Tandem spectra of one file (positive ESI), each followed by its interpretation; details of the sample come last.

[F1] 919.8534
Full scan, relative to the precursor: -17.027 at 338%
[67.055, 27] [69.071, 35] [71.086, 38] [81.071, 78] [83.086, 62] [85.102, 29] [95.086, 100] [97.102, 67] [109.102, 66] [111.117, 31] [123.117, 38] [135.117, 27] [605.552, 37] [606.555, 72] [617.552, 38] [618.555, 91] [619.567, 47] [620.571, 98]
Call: Tentative composition C58H112NO6+. RT 1458 s. CE 27.5.

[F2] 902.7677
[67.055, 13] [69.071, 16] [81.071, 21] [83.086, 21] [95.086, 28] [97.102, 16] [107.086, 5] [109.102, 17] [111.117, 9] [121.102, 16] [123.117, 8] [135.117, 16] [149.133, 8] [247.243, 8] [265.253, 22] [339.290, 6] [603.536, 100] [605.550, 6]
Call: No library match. No formula scored well. Low-mass fragments fit 111.117 C8H15+, 109.102 C8H13+, 107.086 C8H11+, 97.102 C7H13+, 95.086 C7H11+, 83.086 C6H11+, 81.071 C6H9+, 69.071 C5H9+, 67.055 C5H7+. The spectrum may be mixed. RT 1459 s. CE 27.5.

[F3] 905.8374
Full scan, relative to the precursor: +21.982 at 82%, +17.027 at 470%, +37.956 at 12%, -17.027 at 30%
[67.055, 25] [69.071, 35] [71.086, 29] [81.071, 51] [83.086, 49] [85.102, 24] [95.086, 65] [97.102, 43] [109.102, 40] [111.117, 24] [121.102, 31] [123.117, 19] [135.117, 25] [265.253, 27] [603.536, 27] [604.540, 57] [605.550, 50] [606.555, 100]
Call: Composition C57H110NO6+; not identified further. Likely class: Glycerolipids. What was isolated is the M+1 isotope of that ion. Estimated probability 0.98. RT 1460 s. CE 27.5.

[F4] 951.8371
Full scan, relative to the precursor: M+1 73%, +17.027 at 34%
[69.071, 3][C5H9+] [71.086, 4][C5H11+] [81.071, 6][C6H9+] [83.086, 5][C6H11+] [85.102, 3][C6H13+] [95.086, 8][C7H11+] [97.102, 4][C7H13+] [109.102, 4][C8H13+] [123.117, 3] [575.505, 3] [597.487, 5][C37H66NaO4+] [625.518, 3][C39H70NaO4+] [647.599, 6] [649.614, 5] [669.581, 7][C42H78NaO4+] [671.596, 3][C42H80NaO4+] [695.597, 5][C44H80NaO4+] [951.837, 100][C60H112NaO6+ (precursor)]
Call: Ion C60H112NaO6+, likely [M+Na]+ of C60H112O6; structure open. Likely class: Glycerolipids. Estimated probability 0.86. RT 1461 s. CE 27.5.

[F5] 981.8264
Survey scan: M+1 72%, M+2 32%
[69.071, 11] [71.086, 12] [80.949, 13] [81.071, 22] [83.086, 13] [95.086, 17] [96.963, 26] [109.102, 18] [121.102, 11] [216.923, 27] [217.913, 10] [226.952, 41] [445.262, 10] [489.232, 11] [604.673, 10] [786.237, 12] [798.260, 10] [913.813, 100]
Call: Composition C61H114KO6+; not identified further. Another ion of the same compound would help confirm this. RT 1461 s. CE 27.5.

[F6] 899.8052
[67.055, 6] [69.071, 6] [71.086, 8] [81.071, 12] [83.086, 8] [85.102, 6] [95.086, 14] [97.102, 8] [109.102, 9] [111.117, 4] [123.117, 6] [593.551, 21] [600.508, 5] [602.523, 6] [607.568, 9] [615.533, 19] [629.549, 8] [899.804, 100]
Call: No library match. No formula scored well. Low-mass fragments fit 111.117 C8H15+, 109.102 C8H13+, 97.102 C7H13+, 95.086 C7H11+, 85.102 C6H13+, 83.086 C6H11+, 81.071 C6H9+, 71.086 C5H11+, 69.071 C5H9+, 67.055 C5H7+. RT 1463 s. CE 27.5.

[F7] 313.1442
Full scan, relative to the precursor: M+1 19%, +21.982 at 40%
[57.071, 9][C4H9+] [59.050, 4] [66.065, 4] [69.071, 3] [71.086, 9][C5H11+] [81.071, 4][C6H9+] [83.086, 4][C6H11+] [85.102, 5][C6H13+] [91.055, 100][C7H7+] [95.086, 7][C7H11+] [97.102, 3] [109.102, 5][C8H13+] [149.024, 27][C8H5O3+] [191.071, 5][C11H11O3+] [209.081, 7][C11H13O4+]
Call: [M+H]+ of C19H20O4; probably Benzyl butyl phthalate, CCCCOC(=O)c1ccccc1C(=O)OCc1ccccc1 or a near isomer. Likely class: Benzene and substituted derivatives. Estimated probability 0.89. RT 1463 s. CE 27.5.
Possible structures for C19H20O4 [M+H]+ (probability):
- Benzyl butyl phthalate, CCCCOC(=O)c1ccccc1C(=O)OCc1ccccc1, p=89%
- not listed, p=11%

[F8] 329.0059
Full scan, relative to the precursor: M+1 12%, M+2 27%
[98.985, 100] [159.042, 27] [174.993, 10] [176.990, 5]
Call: Tentative composition C9H19Cl3O4P+. What was isolated is the M+2 isotope of that ion. RT 1464 s. CE 27.5.

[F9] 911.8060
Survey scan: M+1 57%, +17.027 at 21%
[67.055, 2][C5H7+] [71.086, 4][C5H11+] [81.071, 5][C6H9+] [83.086, 5][C6H11+] [85.102, 4][C6H13+] [95.086, 7][C7H11+] [97.102, 5][C7H13+] [109.102, 4][C8H13+] [111.117, 3][C8H15+] [123.117, 3] [265.253, 2][C18H33O+] [599.502, 2][C37H68NaO4+] [605.552, 18] [607.567, 9] [627.534, 24][C39H72NaO4+] [629.549, 9][C39H74NaO4+] [655.565, 3][C41H76NaO4+] [911.805, 100][C57H108NaO6+ (precursor)]
Call: Ion C57H108NaO6+, likely [M+Na]+ of C57H108O6; structure open. Likely class: Glycerolipids. Estimated probability 0.81. RT 1465 s. CE 27.5.

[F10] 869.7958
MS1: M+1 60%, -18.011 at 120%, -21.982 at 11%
[67.055, 1][C5H7+] [69.071, 1][C5H9+] [71.086, 7][C5H11+] [81.071, 1][C6H9+] [83.086, 1][C6H11+] [85.102, 6][C6H13+] [95.086, 1][C7H11+] [96.965, 2] [97.102, 1][C7H13+] [99.117, 1][C7H15+] [109.102, 1][C8H13+] [111.117, 1][C8H15+] [563.543, 1][C37H71O3+] [565.557, 2][C37H73O3+] [587.540, 1][C37H72NaO3+] [591.573, 1] [613.558, 1][C39H74NaO3+] [869.796, 100][C55H106NaO5+ (precursor)]
Call: Tentative composition C55H106NaO5+. RT 1466 s. CE 27.5.

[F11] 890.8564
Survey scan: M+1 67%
[67.055, 16][C5H7+] [69.071, 23][C5H9+] [71.086, 100][C5H11+] [81.071, 36][C6H9+] [83.086, 33][C6H11+] [85.102, 78][C6H13+] [95.086, 43][C7H11+] [97.102, 31][C7H13+] [99.117, 12][C7H15+] [109.102, 26][C8H13+] [111.117, 15][C8H15+] [121.102, 15] [123.117, 15] [135.117, 18] [265.253, 17][C18H33O+] [577.520, 14][C37H69O4+] [591.536, 44][C38H71O4+] [603.536, 32]
Call: Tentative composition C57H112NO5+. RT 1466 s. CE 27.5.

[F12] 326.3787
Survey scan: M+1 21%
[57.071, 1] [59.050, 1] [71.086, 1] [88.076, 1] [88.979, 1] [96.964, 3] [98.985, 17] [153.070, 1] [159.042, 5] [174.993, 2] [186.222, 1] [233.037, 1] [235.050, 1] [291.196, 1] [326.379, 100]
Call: Tentative composition C22H48N+. RT 1469 s. CE 27.5.

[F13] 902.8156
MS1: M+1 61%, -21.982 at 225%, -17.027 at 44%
[67.055, 14][C5H7+] [69.071, 17][C5H9+] [81.071, 25][C6H9+] [83.086, 22][C6H11+] [93.070, 5][C7H9+] [95.086, 31][C7H11+] [97.102, 18][C7H13+] [109.102, 20][C8H13+] [111.117, 10][C8H15+] [121.102, 18] [123.117, 8] [135.117, 18] [149.133, 9] [247.242, 8][C18H31+] [265.253, 22][C18H33O+] [339.290, 5] [603.536, 100][C37H72NaO4+] [605.550, 5][C37H74NaO4+]
Call: Tentative composition C55H109NNaO6+. Another ion of the same compound would help confirm this. Estimated probability 0.89. RT 1470 s. CE 27.5.

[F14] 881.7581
[67.055, 14][C5H7+] [69.071, 14][C5H9+] [71.086, 52][C5H11+] [81.071, 32][C6H9+] [83.086, 28][C6H11+] [85.102, 35][C6H13+] [95.086, 51][C7H11+] [97.102, 29][C7H13+] [109.102, 34][C8H13+] [111.117, 14][C8H15+] [123.117, 17] [137.133, 10][C10H17+] [579.536, 49] [580.539, 100] [599.502, 9][C37H68NaO4+] [607.567, 22] [608.570, 58] [881.756, 34][C55H102NaO6+ (precursor)]
Call: Tentative composition C55H102NaO6+. Likely class: Glycerolipids. A better scan would help confirm this. Estimated probability 0.72. The spectrum may be mixed. RT 1471 s. CE 27.5.

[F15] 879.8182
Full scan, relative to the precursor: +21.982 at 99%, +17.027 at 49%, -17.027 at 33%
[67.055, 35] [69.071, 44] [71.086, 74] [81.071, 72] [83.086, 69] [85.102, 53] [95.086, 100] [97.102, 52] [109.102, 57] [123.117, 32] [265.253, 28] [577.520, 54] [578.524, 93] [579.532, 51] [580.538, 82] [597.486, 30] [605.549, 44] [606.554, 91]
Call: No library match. No formula scored well. Low-mass fragments fit 109.102 C8H13+, 97.102 C7H13+, 95.086 C7H11+, 85.102 C6H13+, 83.086 C6H11+, 81.071 C6H9+, 71.086 C5H11+, 69.071 C5H9+, 67.055 C5H7+. RT 1471 s. CE 27.5.

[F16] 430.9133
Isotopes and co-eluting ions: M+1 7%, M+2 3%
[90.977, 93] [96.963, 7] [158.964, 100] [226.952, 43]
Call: Reads as inorganic or metal-containing ion. Estimated probability 0.80. RT 1471 s. CE 27.5.

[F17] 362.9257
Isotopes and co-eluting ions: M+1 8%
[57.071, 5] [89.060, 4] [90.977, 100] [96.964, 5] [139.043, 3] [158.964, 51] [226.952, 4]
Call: Likely salt cluster ion: C5H5O10Na6+. Estimated probability 0.94. RT 1472 s. CE 27.5.

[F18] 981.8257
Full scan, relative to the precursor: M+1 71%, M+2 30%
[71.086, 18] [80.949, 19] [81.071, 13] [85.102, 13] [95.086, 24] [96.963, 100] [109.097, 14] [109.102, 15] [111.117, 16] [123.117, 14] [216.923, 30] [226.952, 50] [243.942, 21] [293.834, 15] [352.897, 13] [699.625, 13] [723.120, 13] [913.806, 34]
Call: Composition C61H114KO6+; not identified further. Another ion of the same compound would help confirm this. RT 1473 s. CE 27.5.

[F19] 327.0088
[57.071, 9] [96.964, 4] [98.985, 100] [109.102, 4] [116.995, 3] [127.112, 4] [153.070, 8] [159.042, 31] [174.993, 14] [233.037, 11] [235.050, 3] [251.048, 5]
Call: Tentative composition C9H19Cl3O4P+. The spectrum may be mixed. RT 1474 s. CE 27.5.

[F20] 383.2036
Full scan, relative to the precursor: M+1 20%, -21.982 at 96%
[57.071, 3][C4H9+] [67.055, 2][C5H7+] [69.071, 2][C5H9+] [71.086, 3][C5H11+] [81.071, 4][C6H9+] [83.086, 1][C6H11+] [85.102, 2][C6H13+] [95.086, 5][C7H11+] [96.963, 2] [97.102, 1][C7H13+] [109.102, 2][C8H13+] [120.988, 3] [207.063, 1][C9H12NaO4+] [253.068, 2] [267.121, 8][C12H20NaO5+] [281.137, 6][C13H22NaO5+] [327.142, 17][C14H24NaO7+ (C4H8 lost)] [383.205, 100][C18H32NaO7+ (precursor)]
Call: [M+Na]+ of C18H32O7, probably Tributyl citrate, CCCCOC(=O)CC(O)(CC(=O)OCCCC)C(=O)OCCCC. Likely class: Carboxylic acids and derivatives. Estimated probability 0.84. RT 1477 s. CE 27.5.
Possible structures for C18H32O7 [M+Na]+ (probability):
- Tributyl citrate, CCCCOC(=O)CC(O)(CC(=O)OCCCC)C(=O)OCCCC, p=84%
- tris(2-methylpropyl) 2-hydroxypropane-1,2,3-tricarboxylate, CC(C)COC(=O)CC(O)(CC(=O)OCC(C)C)C(=O)OCC(C)C, p=6%
- not listed, p=10%

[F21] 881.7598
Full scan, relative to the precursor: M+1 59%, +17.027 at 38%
[67.055, 10][C5H7+] [71.086, 29][C5H11+] [81.071, 21][C6H9+] [83.086, 19][C6H11+] [85.102, 21][C6H13+] [95.086, 33][C7H11+] [97.102, 20][C7H13+] [109.102, 21][C8H13+] [123.117, 12] [577.520, 20] [579.536, 30] [580.539, 60] [599.502, 21][C37H68NaO4+] [603.536, 11] [607.567, 14] [608.570, 33] [625.518, 15][C39H70NaO4+] [881.757, 100][C55H102NaO6+ (precursor)]
Call: Composition C55H102NaO6+; not identified further. Likely class: Glycerolipids. A better scan would help confirm this. Estimated probability 0.94. RT 1482 s. CE 27.5.

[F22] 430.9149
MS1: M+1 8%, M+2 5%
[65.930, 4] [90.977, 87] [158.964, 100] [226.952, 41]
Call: Likely salt cluster ion: C6H6O12Na7+. Estimated probability 0.84. RT 1482 s. CE 27.5.

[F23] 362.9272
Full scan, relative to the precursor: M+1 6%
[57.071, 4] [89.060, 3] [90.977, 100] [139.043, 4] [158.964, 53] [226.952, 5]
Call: Likely salt cluster ion: C5H5O10Na6+. Estimated probability 0.94. RT 1482 s. CE 27.5.

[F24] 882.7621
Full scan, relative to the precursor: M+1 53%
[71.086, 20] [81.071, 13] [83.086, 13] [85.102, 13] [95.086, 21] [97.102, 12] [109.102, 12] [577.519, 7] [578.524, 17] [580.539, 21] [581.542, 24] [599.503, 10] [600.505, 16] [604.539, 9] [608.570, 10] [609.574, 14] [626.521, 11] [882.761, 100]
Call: Composition C55H102NaO6+; not identified further. Likely class: Glycerolipids. What was isolated is the M+1 isotope of that ion. Estimated probability 0.94. RT 1483 s. CE 27.5.

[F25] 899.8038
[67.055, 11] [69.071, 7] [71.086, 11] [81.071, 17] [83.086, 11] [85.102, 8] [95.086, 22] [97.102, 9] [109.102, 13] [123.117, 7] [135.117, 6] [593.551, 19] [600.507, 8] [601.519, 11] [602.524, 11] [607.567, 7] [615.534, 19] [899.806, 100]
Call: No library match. No formula scored well. Low-mass fragments fit 109.102 C8H13+, 97.102 C7H13+, 95.086 C7H11+, 85.102 C6H13+, 83.086 C6H11+, 81.071 C6H9+, 71.086 C5H11+, 69.071 C5H9+, 67.055 C5H7+. RT 1484 s. CE 27.5.

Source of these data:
Sample origin: Homo sapiens
MS platform: Thermo Q Exactive Orbitrap
Study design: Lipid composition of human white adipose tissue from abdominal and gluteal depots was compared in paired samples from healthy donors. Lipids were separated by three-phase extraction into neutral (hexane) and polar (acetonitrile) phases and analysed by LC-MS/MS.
Material: adipose tissue
Clinical group: healthy
Extract: hexane phase (neutral lipids)
Sample: extraction phase: HEX; chromatography: Reversed phase; Thermo Accucore C18 (150 x 2.1mm,2.6um)
Dataset: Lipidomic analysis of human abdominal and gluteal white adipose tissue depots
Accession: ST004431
